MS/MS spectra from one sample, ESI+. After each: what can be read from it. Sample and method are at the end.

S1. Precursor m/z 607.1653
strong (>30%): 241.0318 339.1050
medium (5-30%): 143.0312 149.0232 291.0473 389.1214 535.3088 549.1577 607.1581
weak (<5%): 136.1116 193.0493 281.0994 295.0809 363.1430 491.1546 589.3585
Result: Ion formula C28H31O15+; adduct and structure open. Another ion of the same compound would help confirm this. Some main peaks are unassigned, so the spectrum may be mixed. It comes off at 12.6 min.

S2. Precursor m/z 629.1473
strong (>30%): 571.1416 [C26H28NaO13+ (C2H2O2 lost)] 572.1450 629.1469 [precursor]
medium (5-30%): 291.0472 [C12H12NaO7+] 361.0894 [C16H18NaO8+] 513.1355 [C24H26NaO11+] 527.1160 [C24H24NaO12+]
weak (<5%): 117.0544 149.0228 193.0482 469.1082 490.3279 514.1363 553.1291
Result: Ion C28H30NaO15+, likely [M+Na]+ of C28H30O15; structure open. Confidence 0.86. It comes off at 12.6 min.

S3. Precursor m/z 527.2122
strong (>30%): 193.0494 [C10H9O4+] 217.0858 [C13H13O3+] 255.0862 [C12H15O6+] 323.1486 [C17H23O6+]
medium (5-30%): 69.0696 [C5H9+] 89.0596 [C4H9O2+] 149.0233 [C8H5O3+] 227.0525 261.1119 [C15H17O4+] 279.1226 [C15H19O5+] 527.2076 [precursor]
weak (<5%): 133.0281 143.0337 [C6H7O4+] 194.0528 281.1027 324.1523 325.1257 411.1255
Result: Ion formula probably C25H35O12+. Another ion of the same compound would help confirm this. Confidence 0.82. It comes off at 12.6 min.

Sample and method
Source given for the study: environmental samples
Mass spectrometer: Q Exactive
Preparation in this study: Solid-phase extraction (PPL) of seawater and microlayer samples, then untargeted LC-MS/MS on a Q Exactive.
Setting: seaspray mesocosm
Material: filter
Extract: solid-phase extraction (PPL)
Dataset: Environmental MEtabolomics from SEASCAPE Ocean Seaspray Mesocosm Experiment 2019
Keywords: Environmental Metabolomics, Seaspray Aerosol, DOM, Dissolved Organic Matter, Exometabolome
